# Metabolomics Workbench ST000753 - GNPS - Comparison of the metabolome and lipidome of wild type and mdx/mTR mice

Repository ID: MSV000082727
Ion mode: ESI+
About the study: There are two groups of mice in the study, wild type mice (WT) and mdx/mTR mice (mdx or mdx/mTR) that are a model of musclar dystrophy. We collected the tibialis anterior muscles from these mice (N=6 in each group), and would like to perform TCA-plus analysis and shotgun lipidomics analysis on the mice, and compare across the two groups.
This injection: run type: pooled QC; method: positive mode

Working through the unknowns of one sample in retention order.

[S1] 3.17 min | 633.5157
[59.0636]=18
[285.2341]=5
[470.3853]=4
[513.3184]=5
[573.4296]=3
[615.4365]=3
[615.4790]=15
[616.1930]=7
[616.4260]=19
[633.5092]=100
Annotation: Best ion formula, uncertain: C38H69N2O5+. This ion alone may not settle the call.

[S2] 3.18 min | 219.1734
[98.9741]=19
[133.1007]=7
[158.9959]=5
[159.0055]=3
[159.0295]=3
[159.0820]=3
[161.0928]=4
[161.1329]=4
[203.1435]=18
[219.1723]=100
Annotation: By mass alone: 161.1329 C12H17+, 133.1007 C10H13+. No confident formula. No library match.

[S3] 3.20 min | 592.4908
[279.2325]=32 C18H31O2+
[403.3517]=9
[459.3819]=5 C30H51O3+
[475.3590]=5
[519.2827]=7
[521.4316]=7
[539.4406]=27
[557.4561]=81 C36H61O4+ (loss of H2O + NH3)
[575.3476]=10
[575.4647]=100 C36H63O5+ (loss of NH3)
Annotation: C36H66NO5+; most likely C36H62O5 as [M+NH4]+. No structure assigned.

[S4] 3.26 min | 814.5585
[184.0722]=11 C5H15NO4P+
[646.4193]=1
[674.5275]=1 C41H73NO4P+
[754.5170]=3 C42H75O9P+•
[778.5321]=9
[796.5501]=23 C44H79NO9P+ (loss of H2O)
[796.6032]=1
[797.5209]=1
[811.9950]=1
[814.5584]=100 C44H81NO10P+ precursor
Annotation: Best ion formula, uncertain: C44H81NO10P+. Likely class: Glycerophospholipids.

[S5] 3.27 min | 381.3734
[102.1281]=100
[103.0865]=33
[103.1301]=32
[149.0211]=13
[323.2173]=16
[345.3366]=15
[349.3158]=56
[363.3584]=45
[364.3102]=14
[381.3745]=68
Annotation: By mass alone: 103.0865 C4H11N2O+, 102.1281 C6H16N+. No confident formula. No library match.

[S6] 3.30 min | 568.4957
[279.2297]=15
[415.3462]=4
[451.3873]=4
[487.4560]=13
[497.4295]=20
[497.4574]=4 C31H61O4+ (loss of C3H5NO)
[515.4442]=35 C34H59O3+ (loss of 2 H2O + NH3)
[533.4542]=100 C34H61O4+ (loss of H2O + NH3)
[551.4654]=65 C34H63O5+ (loss of NH3)
[568.4878]=40 C34H66NO5+ precursor
Annotation: Best ion formula, uncertain: C34H66NO5+.

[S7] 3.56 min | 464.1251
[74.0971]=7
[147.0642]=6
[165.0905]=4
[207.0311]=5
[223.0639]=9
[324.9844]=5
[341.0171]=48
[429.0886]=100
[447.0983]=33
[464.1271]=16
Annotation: Likely siloxane background ion.

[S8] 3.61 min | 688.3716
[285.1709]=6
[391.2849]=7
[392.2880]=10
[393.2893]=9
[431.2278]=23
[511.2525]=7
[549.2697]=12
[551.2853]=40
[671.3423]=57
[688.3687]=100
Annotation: Candidate ion formulas, none certain: C41H49F3N3O3+ (score 0.09, explains 95%). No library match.
